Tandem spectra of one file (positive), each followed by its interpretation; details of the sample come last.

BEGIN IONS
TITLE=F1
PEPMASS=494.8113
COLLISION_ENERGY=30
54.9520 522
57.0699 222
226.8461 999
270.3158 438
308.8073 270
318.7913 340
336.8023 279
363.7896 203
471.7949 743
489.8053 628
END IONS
Reads as inorganic or metal-containing ion.

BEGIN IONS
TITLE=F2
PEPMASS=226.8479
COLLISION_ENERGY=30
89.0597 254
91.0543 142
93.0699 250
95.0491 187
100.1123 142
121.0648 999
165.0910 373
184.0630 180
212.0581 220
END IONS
No confident match or formula.

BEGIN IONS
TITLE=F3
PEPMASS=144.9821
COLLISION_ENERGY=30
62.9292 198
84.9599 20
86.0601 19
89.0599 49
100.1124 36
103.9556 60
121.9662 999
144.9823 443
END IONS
Reads as inorganic or metal-containing ion.
